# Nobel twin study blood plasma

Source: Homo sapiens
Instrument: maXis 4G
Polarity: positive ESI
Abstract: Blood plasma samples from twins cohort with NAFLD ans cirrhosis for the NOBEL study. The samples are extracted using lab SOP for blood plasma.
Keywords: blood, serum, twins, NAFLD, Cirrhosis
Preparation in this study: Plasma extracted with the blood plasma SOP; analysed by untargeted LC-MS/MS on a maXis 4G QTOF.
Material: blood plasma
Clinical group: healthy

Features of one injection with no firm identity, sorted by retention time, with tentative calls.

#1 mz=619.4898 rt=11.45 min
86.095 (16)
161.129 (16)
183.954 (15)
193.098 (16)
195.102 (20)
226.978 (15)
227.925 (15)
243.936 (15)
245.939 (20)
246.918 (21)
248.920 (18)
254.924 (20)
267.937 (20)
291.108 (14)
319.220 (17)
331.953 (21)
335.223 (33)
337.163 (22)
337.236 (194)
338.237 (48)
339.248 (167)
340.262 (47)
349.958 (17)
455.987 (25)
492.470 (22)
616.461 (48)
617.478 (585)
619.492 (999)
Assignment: Best ion formula, uncertain: C36H68NaO6+. A better scan would help confirm this.

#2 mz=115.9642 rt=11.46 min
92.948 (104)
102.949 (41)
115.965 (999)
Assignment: Likely inorganic or metal-containing ion. A better scan would help confirm this. Confidence 0.68.

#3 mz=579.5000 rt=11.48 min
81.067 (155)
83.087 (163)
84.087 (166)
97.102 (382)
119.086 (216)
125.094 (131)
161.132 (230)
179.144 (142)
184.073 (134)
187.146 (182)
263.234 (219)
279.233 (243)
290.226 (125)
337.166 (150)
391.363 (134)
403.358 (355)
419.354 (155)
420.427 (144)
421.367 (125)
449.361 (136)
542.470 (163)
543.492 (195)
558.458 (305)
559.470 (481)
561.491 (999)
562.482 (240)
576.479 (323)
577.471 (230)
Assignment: Best ion formula, uncertain: C36H67O5+.

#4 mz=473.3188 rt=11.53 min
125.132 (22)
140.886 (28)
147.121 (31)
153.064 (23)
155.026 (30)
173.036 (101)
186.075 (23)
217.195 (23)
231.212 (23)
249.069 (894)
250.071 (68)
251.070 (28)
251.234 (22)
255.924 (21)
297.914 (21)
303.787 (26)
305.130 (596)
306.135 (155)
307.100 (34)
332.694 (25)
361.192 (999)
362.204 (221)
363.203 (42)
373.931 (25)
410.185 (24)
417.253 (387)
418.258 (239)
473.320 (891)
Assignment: Likely formula C29H45O3P ([M+H]+, ion C29H46O3P+).

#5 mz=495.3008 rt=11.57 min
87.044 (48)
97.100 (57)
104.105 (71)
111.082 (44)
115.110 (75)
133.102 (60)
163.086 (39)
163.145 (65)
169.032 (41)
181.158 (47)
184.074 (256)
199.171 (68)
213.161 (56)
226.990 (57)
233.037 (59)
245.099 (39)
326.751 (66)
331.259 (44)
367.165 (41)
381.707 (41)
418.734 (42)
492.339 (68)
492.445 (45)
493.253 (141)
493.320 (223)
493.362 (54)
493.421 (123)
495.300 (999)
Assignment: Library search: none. Formula: undetermined. Fragments with one fitting formula: 133.102 C10H13+, 87.044 C4H7O2+.

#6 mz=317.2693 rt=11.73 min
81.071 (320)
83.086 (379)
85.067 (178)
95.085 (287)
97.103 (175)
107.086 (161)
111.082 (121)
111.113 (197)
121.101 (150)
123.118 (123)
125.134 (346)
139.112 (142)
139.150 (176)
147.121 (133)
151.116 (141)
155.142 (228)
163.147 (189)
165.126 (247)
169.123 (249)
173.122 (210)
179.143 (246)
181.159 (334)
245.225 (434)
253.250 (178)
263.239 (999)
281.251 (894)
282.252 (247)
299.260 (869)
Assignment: The ion is C18H37O4+.

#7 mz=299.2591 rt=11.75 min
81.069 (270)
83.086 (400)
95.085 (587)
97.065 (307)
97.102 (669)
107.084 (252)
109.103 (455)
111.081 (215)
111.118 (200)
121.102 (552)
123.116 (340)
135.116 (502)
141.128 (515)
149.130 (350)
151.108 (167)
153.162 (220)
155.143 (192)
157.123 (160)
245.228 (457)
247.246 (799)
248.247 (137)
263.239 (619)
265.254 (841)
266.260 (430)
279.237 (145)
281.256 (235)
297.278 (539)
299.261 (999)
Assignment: The ion is C18H35O3+. A better scan would help confirm this.

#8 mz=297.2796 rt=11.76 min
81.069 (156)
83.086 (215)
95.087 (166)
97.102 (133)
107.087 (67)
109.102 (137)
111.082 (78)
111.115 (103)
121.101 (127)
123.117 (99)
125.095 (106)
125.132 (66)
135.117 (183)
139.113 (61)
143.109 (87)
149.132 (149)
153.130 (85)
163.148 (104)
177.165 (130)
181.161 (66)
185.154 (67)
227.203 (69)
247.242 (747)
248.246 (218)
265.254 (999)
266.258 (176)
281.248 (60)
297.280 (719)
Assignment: Likely formula C19H36O2 ([M+H]+, ion C19H37O2+). Confidence 0.81.
Peak formulas, by exact mass: 297.280 precursor; 281.248 C18H33O2+ (CH4 lost); 265.254 C18H33O+ (CH4O lost); 247.242 C18H31+ (CH6O2 lost); 185.154 C11H21O2+ (C8H16 lost); 163.148 C12H19+ (C7H18O2 lost); 149.132 C11H17+ (C8H20O2 lost); 139.113 C9H15O+ (C10H22O lost); 135.117 C10H15+ (C9H22O2 lost); 125.132 C9H17+ (C10H20O2 lost); 125.095 C8H13O+ (C11H24O lost); 123.117 C9H15+ (C10H22O2 lost); 121.101 C9H13+ (C10H24O2 lost); 109.102 C8H13+ (C11H24O2 lost); 97.102 C7H13+; 95.087 C7H11+; 83.086 C6H11+; 81.069 C6H9+

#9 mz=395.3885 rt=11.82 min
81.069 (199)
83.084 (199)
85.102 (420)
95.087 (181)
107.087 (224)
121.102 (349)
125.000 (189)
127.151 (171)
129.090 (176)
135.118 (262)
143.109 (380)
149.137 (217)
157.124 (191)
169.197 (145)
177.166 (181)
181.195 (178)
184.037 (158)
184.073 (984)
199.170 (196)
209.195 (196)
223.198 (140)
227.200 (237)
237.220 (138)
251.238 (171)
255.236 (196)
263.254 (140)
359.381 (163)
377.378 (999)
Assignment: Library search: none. Formula: undetermined. Neutral losses: H2O to 377.378. Fragments with one fitting formula: 121.102 C9H13+, 85.102 C6H13+.

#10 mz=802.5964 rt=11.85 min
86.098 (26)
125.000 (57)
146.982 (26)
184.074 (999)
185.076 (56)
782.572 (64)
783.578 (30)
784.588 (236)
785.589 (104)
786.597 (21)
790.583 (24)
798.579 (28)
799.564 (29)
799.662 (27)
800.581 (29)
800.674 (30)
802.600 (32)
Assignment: Likely the lipid PC 36:2;O (C44H84NO9P, [M+H]+). Confidence 0.89.
Peak formulas, by exact mass: 802.600 precursor; 784.588 C44H83NO8P+ (H2O lost); 184.074 C5H15NO4P+; 125.000 C2H6O4P+

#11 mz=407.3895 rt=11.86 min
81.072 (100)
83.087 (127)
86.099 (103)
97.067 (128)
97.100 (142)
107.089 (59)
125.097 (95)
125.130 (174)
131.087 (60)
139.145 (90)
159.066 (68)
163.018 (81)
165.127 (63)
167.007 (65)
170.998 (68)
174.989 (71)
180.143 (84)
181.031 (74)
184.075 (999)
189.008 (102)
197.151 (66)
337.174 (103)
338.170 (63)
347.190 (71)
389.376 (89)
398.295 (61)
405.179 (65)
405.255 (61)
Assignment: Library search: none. Formula: undetermined. Fragments with one fitting formula: 125.097 C8H13O+.

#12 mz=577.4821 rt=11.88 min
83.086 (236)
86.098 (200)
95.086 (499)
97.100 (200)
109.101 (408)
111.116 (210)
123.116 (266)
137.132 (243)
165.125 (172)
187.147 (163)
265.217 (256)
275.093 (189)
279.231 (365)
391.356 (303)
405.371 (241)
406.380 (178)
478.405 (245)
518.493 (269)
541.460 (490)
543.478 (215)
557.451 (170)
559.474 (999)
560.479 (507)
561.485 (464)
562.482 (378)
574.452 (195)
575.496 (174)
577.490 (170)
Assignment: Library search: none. Formula: undetermined. Neutral losses: H2O to 559.474, 2 H2O to 541.460. Fragments with one fitting formula: 137.132 C10H17+, 123.116 C9H15+, 109.101 C8H13+, 95.086 C7H11+, 86.098 C5H12N+, 83.086 C6H11+.

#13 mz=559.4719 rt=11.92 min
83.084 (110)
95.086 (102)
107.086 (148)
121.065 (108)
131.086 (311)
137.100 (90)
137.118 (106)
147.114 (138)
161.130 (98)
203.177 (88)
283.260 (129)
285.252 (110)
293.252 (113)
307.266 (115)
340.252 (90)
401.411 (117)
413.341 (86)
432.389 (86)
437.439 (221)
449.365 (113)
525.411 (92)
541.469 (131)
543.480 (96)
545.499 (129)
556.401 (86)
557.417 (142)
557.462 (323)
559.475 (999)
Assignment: Best ion formula, uncertain: C36H63O4+.

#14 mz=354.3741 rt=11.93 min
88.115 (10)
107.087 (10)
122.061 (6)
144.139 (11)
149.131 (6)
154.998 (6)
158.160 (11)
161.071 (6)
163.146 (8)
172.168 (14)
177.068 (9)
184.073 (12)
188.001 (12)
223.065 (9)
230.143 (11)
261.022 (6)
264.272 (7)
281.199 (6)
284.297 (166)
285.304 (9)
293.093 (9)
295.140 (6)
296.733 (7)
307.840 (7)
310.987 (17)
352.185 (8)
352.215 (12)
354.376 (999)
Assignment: Likely formula C23H47NO ([M+H]+, ion C23H48NO+). Confidence 0.82.
Peak formulas, by exact mass: 354.376 precursor; 284.297 C18H38NO+ (C5H10 lost); 144.139 C8H18NO+

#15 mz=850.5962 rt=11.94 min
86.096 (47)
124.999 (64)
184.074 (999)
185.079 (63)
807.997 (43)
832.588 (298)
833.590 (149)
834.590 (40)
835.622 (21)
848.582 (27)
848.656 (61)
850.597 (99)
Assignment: Likely the lipid PC 40:6;O (C48H84NO9P, [M+H]+). Confidence 0.86.
Peak formulas, by exact mass: 850.597 precursor; 832.588 C48H83NO8P+ (H2O lost); 184.074 C5H15NO4P+; 124.999 C2H6O4P+; 86.096 C5H12N+

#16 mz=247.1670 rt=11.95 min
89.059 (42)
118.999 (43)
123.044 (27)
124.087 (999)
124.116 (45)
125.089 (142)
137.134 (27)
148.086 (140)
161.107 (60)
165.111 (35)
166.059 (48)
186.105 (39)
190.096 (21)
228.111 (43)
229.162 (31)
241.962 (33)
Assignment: Best ion formula, uncertain: C12H19N6+. A better scan would help confirm this. Confidence 0.86.
Peak formulas, by exact mass: 161.107 C10H13N2+ (C2H6N4 lost); 124.087 C6H10N3+ (C6H9N3 lost)

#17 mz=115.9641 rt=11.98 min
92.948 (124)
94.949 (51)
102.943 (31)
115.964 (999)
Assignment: Likely inorganic or metal-containing ion. A better scan would help confirm this. Confidence 0.75.

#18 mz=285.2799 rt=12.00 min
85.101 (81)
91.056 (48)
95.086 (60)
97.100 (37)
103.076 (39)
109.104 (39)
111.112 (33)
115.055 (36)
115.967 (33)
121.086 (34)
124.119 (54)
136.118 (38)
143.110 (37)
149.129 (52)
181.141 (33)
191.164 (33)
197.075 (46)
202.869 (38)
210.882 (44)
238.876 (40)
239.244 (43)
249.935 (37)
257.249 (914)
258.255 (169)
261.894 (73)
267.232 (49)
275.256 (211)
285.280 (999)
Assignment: [M+H]+ of C18H36O2; a weak lead is ethyl hexadecanoate, CCCCCCCCCCCCCCCC(=O)OCC or something close to it. Confidence 0.56.
Peak formulas, by exact mass: 285.280 precursor; 257.249 C16H33O2+ (C2H4 lost); 103.076 C5H11O2+ (C13H26 lost); 95.086 C7H11+ (C11H26O2 lost); 85.101 C6H13+
Structure candidates for C18H36O2 [M+H]+, most likely first: 0.56 ethyl hexadecanoate, CCCCCCCCCCCCCCCC(=O)OCC; 0.04 Palmityl acetate, CCCCCCCCCCCCCCCCOC(C)=O; 0.40 other

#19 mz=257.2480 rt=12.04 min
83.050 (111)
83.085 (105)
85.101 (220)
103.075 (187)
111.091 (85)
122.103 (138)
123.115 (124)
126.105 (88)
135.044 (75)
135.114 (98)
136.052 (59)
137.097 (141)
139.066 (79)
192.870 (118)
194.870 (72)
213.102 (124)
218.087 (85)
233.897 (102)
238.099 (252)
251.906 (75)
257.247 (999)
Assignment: Best ion formula, uncertain: C16H33O2+. May be an in-source fragment.
